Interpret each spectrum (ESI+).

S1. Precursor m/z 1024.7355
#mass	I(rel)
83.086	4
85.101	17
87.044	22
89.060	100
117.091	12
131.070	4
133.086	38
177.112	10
[M+NH4]+ of C50H102O19; a weak lead is CCCCCCCCCCCCCCOCCOCCOCCOCCOCCOCCOCCOCCOCCOCCOCCOCCOCCOCCOCCOCCOCCOCCO or something close to it. Eluted at 420 s.
Possible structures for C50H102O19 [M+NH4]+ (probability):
- 0.33 CCCCCCCCCCCCCCOCCOCCOCCOCCOCCOCCOCCOCCOCCOCCOCCOCCOCCOCCOCCOCCOCCOCCO
- 0.67 something else
Fragment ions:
- 83.086 C6H11+
- 85.101 C6H13+
- 87.044 C4H7O2+
- 89.060 C4H9O2+
- 117.091 C6H13O2+
- 131.070 C6H11O3+
- 177.112 C8H17O4+

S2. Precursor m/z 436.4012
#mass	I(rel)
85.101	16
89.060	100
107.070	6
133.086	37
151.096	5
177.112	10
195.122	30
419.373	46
Likely 2-[2-[2-(2-hexadecoxyethoxy)ethoxy]ethoxy]ethanol, CCCCCCCCCCCCCCCCOCCOCCOCCOCCO or a close isomer (C24H50O5, [M+NH4]+). Class: Organooxygen compounds. Eluted at 431 s.
Possible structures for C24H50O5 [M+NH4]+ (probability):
- 0.73 2-[2-[2-(2-hexadecoxyethoxy)ethoxy]ethoxy]ethanol, CCCCCCCCCCCCCCCCOCCOCCOCCOCCO
- 0.27 something else
Fragment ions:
- 85.101 C6H13+
- 107.070 C4H11O3+
- 151.096 C6H15O4+
- 195.122 C8H19O5+
- 419.373 C24H51O5+ (loss of NH3)

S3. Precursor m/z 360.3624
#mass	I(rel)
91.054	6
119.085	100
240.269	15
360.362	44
[M]+ of C25H46N; a weak lead is (4-ethylphenyl)methyl-dimethyl-tetradecylazanium, CCCCCCCCCCCCCC[N+](C)(C)Cc1ccc(CC)cc1 or something close to it. Class: Benzene and substituted derivatives. Eluted at 423 s.
Possible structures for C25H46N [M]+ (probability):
- 0.62 (4-ethylphenyl)methyl-dimethyl-tetradecylazanium, CCCCCCCCCCCCCC[N+](C)(C)Cc1ccc(CC)cc1
- 0.38 something else
Fragment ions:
- 91.054 C7H7+
- 119.085 C9H11+
- 240.269 C16H34N+
- 360.362 precursor

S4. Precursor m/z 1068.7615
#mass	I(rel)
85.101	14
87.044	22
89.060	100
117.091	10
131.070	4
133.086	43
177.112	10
[M+NH4]+ of C52H106O20; a weak lead is CCCCCCCCCCCCCCOCCOCCOCCOCCOCCOCCOCCOCCOCCOCCOCCOCCOCCOCCOCCOCCOCCOCCOCCO or something close to it. Eluted at 419 s.
Possible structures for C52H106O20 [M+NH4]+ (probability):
- 0.34 CCCCCCCCCCCCCCOCCOCCOCCOCCOCCOCCOCCOCCOCCOCCOCCOCCOCCOCCOCCOCCOCCOCCOCCO
- 0.66 something else
Fragment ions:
- 85.101 C6H13+
- 87.044 C4H7O2+
- 89.060 C4H9O2+
- 117.091 C6H13O2+
- 131.070 C6H11O3+
- 177.112 C8H17O4+

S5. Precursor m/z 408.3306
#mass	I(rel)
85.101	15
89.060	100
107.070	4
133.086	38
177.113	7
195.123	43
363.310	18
[M+NH4]+ of C21H42O6; a weak lead is 2-[2-[2-(2-dodecoxyethoxy)ethoxy]ethoxy]ethyl formate, CCCCCCCCCCCCOCCOCCOCCOCCOC=O or something close to it. Class: Carboxylic acids and derivatives. Eluted at 434 s.
Possible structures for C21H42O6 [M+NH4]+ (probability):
- 0.56 2-[2-[2-(2-dodecoxyethoxy)ethoxy]ethoxy]ethyl formate, CCCCCCCCCCCCOCCOCCOCCOCCOC=O
- 0.44 something else
Fragment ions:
- 85.101 C6H13+
- 107.070 C4H11O3+
- 195.123 C8H19O5+
- 363.310 C20H43O5+ (loss of CH3NO)

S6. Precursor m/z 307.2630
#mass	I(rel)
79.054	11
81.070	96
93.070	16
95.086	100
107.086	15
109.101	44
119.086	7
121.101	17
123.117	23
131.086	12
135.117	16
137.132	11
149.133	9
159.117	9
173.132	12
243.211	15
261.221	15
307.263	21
C20H35O2+; most likely C20H34O2 as [M+H]+. No structure assigned. Class: Fatty Acyls. Eluted at 422 s.
Fragment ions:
- 79.054 C6H7+
- 81.070 C6H9+
- 93.070 C7H9+
- 95.086 C7H11+
- 107.086 C8H11+
- 109.101 C8H13+
- 119.086 C9H11+
- 121.101 C9H13+
- 123.117 C9H15+
- 131.086 C10H11+
- 135.117 C10H15+
- 137.132 C10H17+
- 149.133 C11H17+
- 159.117 C12H15+
- 243.211 C18H27+ (loss of C2H8O2)
- 261.221 C18H29O+ (loss of C2H6O)
- 307.263 precursor

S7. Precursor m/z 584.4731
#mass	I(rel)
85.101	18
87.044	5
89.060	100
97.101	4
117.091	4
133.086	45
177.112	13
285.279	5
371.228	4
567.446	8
[M+NH4]+ of C30H62O9; a weak lead is CCCCCCCCCCCCCCOCCOCCOCCOCCOCCOCCOCCOCCO or something close to it. Class: Organooxygen compounds. Eluted at 433 s.
Possible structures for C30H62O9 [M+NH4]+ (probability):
- 0.65 CCCCCCCCCCCCCCOCCOCCOCCOCCOCCOCCOCCOCCO
- 0.35 something else
Fragment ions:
- 85.101 C6H13+
- 87.044 C4H7O2+
- 89.060 C4H9O2+
- 97.101 C7H13+
- 117.091 C6H13O2+
- 177.112 C8H17O4+
- 285.279 C18H37O2+
- 371.228 C16H35O9+
- 567.446 C30H63O9+ (loss of NH3)

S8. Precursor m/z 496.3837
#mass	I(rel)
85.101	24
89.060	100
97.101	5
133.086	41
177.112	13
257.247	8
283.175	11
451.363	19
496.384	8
C25H54NO8+; most likely C25H50O8 as [M+NH4]+. No structure assigned. Class: Carboxylic acids and derivatives. Eluted at 427 s.
Possible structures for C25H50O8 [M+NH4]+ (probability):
- 0.16 CCCCCCCCCCCCOCCOCCOCCOCCOCCOCCOC=O (in silico)
- 0.84 something else
Fragment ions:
- 85.101 C6H13+
- 89.060 C4H9O2+
- 97.101 C7H13+
- 177.112 C8H17O4+
- 257.247 C16H33O2+
- 283.175 C12H27O7+
- 451.363 C24H51O7+ (loss of CH3NO)
- 496.384 precursor

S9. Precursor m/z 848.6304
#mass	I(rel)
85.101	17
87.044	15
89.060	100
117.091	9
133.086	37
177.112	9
C42H90NO15+; most likely C42H86O15 as [M+NH4]+. No structure assigned. Class: Organooxygen compounds. Eluted at 424 s.
Possible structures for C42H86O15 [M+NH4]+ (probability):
- 0.47 CCCCCCCCCCCCCCOCCOCCOCCOCCOCCOCCOCCOCCOCCOCCOCCOCCOCCOCCO
- 0.53 something else
Fragment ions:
- 85.101 C6H13+
- 87.044 C4H7O2+
- 89.060 C4H9O2+
- 117.091 C6H13O2+
- 177.112 C8H17O4+

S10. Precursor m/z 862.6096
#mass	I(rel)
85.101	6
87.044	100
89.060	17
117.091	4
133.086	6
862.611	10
[M+NH4]+ of C42H84O16; a weak lead is CCCCCCCCCCCCCC(=O)OCCOCCOCCOCCOCCOCCOCCOCCOCCOCCOCCOCCOCCOCCO or something close to it. A better scan would help confirm this. Eluted at 415 s.
Possible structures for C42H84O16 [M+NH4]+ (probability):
- 0.65 CCCCCCCCCCCCCC(=O)OCCOCCOCCOCCOCCOCCOCCOCCOCCOCCOCCOCCOCCOCCO
- 0.35 something else
Fragment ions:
- 85.101 C6H13+
- 87.044 C4H7O2+
- 89.060 C4H9O2+
- 117.091 C6H13O2+
- 862.611 precursor

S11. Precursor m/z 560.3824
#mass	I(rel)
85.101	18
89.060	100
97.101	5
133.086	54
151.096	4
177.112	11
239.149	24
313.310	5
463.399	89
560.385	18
[M+NH4]+ of C26H54O9S; a weak lead is CCCCCCCCCCCCCCCCOCCOCCOCCOCCOCCOS(=O)(=O)O or something close to it. Class: Organic sulfuric acids and derivatives. Eluted at 428 s.
Possible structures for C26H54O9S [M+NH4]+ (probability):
- 0.53 CCCCCCCCCCCCCCCCOCCOCCOCCOCCOCCOS(=O)(=O)O
- 0.05 CCCCCCCCC(CCCCCC)COCCOCCOCCOCCOCCOS(=O)(=O)O
- 0.42 something else
Fragment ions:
- 85.101 C6H13+
- 89.060 C4H9O2+
- 97.101 C7H13+
- 151.096 C6H15O4+
- 177.112 C8H17O4+
- 239.149 C10H23O6+
- 313.310 C20H41O2+
- 463.399 C26H55O6+ (loss of H3NO3S)
- 560.385 precursor

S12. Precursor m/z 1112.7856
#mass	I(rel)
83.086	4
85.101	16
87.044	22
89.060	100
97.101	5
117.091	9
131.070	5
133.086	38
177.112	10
[M+NH4]+ of C54H110O21; a weak lead is CCCCCCCCCCCCCCOCCOCCOCCOCCOCCOCCOCCOCCOCCOCCOCCOCCOCCOCCOCCOCCOCCOCCOCCOCCO or something close to it. Class: Organooxygen compounds. Eluted at 418 s.
Possible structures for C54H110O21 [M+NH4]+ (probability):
- 0.68 CCCCCCCCCCCCCCOCCOCCOCCOCCOCCOCCOCCOCCOCCOCCOCCOCCOCCOCCOCCOCCOCCOCCOCCOCCO
- 0.32 something else
Fragment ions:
- 83.086 C6H11+
- 85.101 C6H13+
- 87.044 C4H7O2+
- 89.060 C4H9O2+
- 97.101 C7H13+
- 117.091 C6H13O2+
- 131.070 C6H11O3+
- 177.112 C8H17O4+

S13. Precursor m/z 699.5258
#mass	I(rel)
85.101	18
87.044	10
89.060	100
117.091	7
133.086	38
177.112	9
[M+H]+ of C36H74O12; a weak lead is CCCCCCCCCCCCCCOCCOCCOCCOCCOCCOCCOCCOCCOCCOCCOCCO or something close to it. Class: Organooxygen compounds. Eluted at 430 s.
Possible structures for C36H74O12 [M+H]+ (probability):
- 0.58 CCCCCCCCCCCCCCOCCOCCOCCOCCOCCOCCOCCOCCOCCOCCOCCO
- 0.42 something else
Fragment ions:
- 85.101 C6H13+
- 87.044 C4H7O2+
- 89.060 C4H9O2+
- 117.091 C6H13O2+
- 177.112 C8H17O4+

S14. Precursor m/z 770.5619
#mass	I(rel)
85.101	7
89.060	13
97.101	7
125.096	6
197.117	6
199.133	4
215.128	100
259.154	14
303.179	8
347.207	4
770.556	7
Fragments with one fitting formula: 125.096 C8H13O+, 97.101 C7H13+, 89.060 C4H9O2+, 85.101 C6H13+. No formula scored well. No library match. Eluted at 434 s.

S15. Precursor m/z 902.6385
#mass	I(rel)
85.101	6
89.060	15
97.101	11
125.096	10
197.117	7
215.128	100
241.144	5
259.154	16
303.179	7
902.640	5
Fragments with one fitting formula: 125.096 C8H13O+, 97.101 C7H13+, 89.060 C4H9O2+, 85.101 C6H13+. No formula scored well. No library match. Eluted at 429 s.

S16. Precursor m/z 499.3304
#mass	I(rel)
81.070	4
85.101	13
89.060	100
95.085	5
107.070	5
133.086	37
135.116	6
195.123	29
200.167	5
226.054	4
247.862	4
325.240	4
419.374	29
[M+H]+ of C24H50O8S; a weak lead is CCCCCCCCCCCCCCCCOCCOCCOCCOCCOS(=O)(=O)O or something close to it. Class: Organic sulfuric acids and derivatives. Eluted at 427 s.
Possible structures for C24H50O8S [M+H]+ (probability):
- 0.54 CCCCCCCCCCCCCCCCOCCOCCOCCOCCOS(=O)(=O)O
- 0.46 something else
Fragment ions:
- 81.070 C6H9+
- 85.101 C6H13+
- 89.060 C4H9O2+
- 95.085 C7H11+
- 107.070 C4H11O3+
- 135.116 C10H15+
- 195.123 C8H19O5+
- 419.374 C24H51O5+ (loss of SO3)

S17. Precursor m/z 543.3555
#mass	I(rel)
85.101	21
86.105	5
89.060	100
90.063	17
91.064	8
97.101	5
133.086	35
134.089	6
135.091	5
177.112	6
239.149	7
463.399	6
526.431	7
Tentative composition C26H55O9S+. Another ion of the same compound would help confirm this. Eluted at 434 s.
Fragment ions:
- 85.101 C6H13+
- 89.060 C4H9O2+
- 97.101 C7H13+
- 177.112 C8H17O4+
- 239.149 C10H23O6+
- 463.399 C26H55O6+ (loss of SO3)

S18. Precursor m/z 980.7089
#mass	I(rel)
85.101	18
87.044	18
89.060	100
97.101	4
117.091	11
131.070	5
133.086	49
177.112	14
[M+NH4]+ of C48H98O18; a weak lead is CCCCCCCCCCCCCCOCCOCCOCCOCCOCCOCCOCCOCCOCCOCCOCCOCCOCCOCCOCCOCCOCCO or something close to it. Eluted at 421 s.
Possible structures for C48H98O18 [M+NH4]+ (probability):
- 0.30 CCCCCCCCCCCCCCOCCOCCOCCOCCOCCOCCOCCOCCOCCOCCOCCOCCOCCOCCOCCOCCOCCO
- 0.70 something else
Fragment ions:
- 85.101 C6H13+
- 87.044 C4H7O2+
- 89.060 C4H9O2+
- 97.101 C7H13+
- 117.091 C6H13O2+
- 131.070 C6H11O3+
- 177.112 C8H17O4+

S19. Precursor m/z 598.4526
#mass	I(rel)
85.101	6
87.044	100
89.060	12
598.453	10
[M+NH4]+ of C30H60O10; a weak lead is CCCCCCCCCCCCOCCOCCOCCOCCOCCOCCOCCOCCOC(C)=O or something close to it. Eluted at 427 s.
Possible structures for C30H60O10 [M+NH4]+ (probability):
- 0.52 CCCCCCCCCCCCOCCOCCOCCOCCOCCOCCOCCOCCOC(C)=O
- 0.03 CCCCCCCCCCCCOC=COCCOCCOCCOCCOCCOCCOCCOCCO (in silico)
- 0.45 something else
Fragment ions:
- 85.101 C6H13+
- 87.044 C4H7O2+
- 89.060 C4H9O2+
- 598.453 precursor

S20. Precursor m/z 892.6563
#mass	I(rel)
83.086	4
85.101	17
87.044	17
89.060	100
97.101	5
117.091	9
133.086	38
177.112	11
[M+NH4]+ of C44H90O16; a weak lead is CCCCCCCCCCCCCCOCCOCCOCCOCCOCCOCCOCCOCCOCCOCCOCCOCCOCCOCCOCCO or something close to it. Eluted at 423 s.
Possible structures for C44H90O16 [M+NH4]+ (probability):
- 0.33 CCCCCCCCCCCCCCOCCOCCOCCOCCOCCOCCOCCOCCOCCOCCOCCOCCOCCOCCOCCO
- 0.67 something else
Fragment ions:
- 83.086 C6H11+
- 85.101 C6H13+
- 87.044 C4H7O2+
- 89.060 C4H9O2+
- 97.101 C7H13+
- 117.091 C6H13O2+
- 177.112 C8H17O4+

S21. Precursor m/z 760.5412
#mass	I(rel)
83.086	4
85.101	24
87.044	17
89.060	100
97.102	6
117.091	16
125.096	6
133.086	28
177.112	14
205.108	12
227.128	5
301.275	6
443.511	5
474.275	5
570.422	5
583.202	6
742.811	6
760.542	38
Tentative composition C37H78NO14+. A better scan would help confirm this. Eluted at 415 s.
Possible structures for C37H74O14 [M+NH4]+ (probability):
- 0.30 CCCCCCCCCCCCCOCCOCCOCCOCCOCCOCCOCCOCCOCCOCCOCCOCC(=O)O
- 0.70 something else
Fragment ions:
- 83.086 C6H11+
- 85.101 C6H13+
- 87.044 C4H7O2+
- 89.060 C4H9O2+
- 97.102 C7H13+
- 117.091 C6H13O2+
- 125.096 C8H13O+
- 177.112 C8H17O4+
- 205.108 C9H17O5+
- 227.128 C12H19O4+
- 301.275 C18H37O3+
- 570.422 C28H60NO10+
- 760.542 precursor

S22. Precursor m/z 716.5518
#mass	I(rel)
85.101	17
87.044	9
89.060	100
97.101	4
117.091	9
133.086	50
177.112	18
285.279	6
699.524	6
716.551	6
[M+NH4]+ of C36H74O12; a weak lead is CCCCCCCCCCCCCCOCCOCCOCCOCCOCCOCCOCCOCCOCCOCCOCCO or something close to it. Class: Organooxygen compounds. Eluted at 429 s.
Possible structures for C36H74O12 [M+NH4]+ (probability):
- 0.69 CCCCCCCCCCCCCCOCCOCCOCCOCCOCCOCCOCCOCCOCCOCCOCCO
- 0.31 something else
Fragment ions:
- 85.101 C6H13+
- 87.044 C4H7O2+
- 89.060 C4H9O2+
- 97.101 C7H13+
- 117.091 C6H13O2+
- 177.112 C8H17O4+
- 285.279 C18H37O2+
- 699.524 C36H75O12+ (loss of NH3)
- 716.551 precursor

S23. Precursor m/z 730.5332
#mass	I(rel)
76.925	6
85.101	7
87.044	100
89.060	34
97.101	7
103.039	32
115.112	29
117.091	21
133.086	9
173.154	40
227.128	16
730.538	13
Fragments with one fitting formula: 173.154 C10H21O2+, 117.091 C6H13O2+, 115.112 C7H15O+, 103.039 C4H7O3+, 97.101 C7H13+, 89.060 C4H9O2+, 87.044 C4H7O2+, 85.101 C6H13+. Possible markers: 89.060 (polyethylene glycol unit). No formula scored well. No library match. Eluted at 422 s.

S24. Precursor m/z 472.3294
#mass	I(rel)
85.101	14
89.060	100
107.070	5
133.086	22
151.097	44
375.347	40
[M+NH4]+ of C22H46O7S; a weak lead is 2-[2-(2-hexadecoxyethoxy)ethoxy]ethyl hydrogen sulfate, CCCCCCCCCCCCCCCCOCCOCCOCCOS(=O)(=O)O or something close to it. Class: Organic sulfuric acids and derivatives. Eluted at 422 s.
Possible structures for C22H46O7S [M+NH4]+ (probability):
- 0.65 2-[2-(2-hexadecoxyethoxy)ethoxy]ethyl hydrogen sulfate, CCCCCCCCCCCCCCCCOCCOCCOCCOS(=O)(=O)O
- 0.35 something else
Fragment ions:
- 85.101 C6H13+
- 89.060 C4H9O2+
- 107.070 C4H11O3+
- 151.097 C6H15O4+
- 375.347 C22H47O4+ (loss of H3NO3S)

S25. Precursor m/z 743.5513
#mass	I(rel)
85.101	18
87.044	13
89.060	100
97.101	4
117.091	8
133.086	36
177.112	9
[M+H]+ of C38H78O13; a weak lead is CCCCCCCCCCCCCCOCCOCCOCCOCCOCCOCCOCCOCCOCCOCCOCCOCCO or something close to it. Class: Organooxygen compounds. Eluted at 428 s.
Possible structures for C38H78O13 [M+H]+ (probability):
- 0.53 CCCCCCCCCCCCCCOCCOCCOCCOCCOCCOCCOCCOCCOCCOCCOCCOCCO
- 0.47 something else
Fragment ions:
- 85.101 C6H13+
- 87.044 C4H7O2+
- 89.060 C4H9O2+
- 97.101 C7H13+
- 117.091 C6H13O2+
- 177.112 C8H17O4+

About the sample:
Species named by the depositors: Homo sapiens
Acquired on: Q Exactive
Setting: house
Material: surface swab
Extract: ethanol
Dataset: Homechem LCMS data
Tags: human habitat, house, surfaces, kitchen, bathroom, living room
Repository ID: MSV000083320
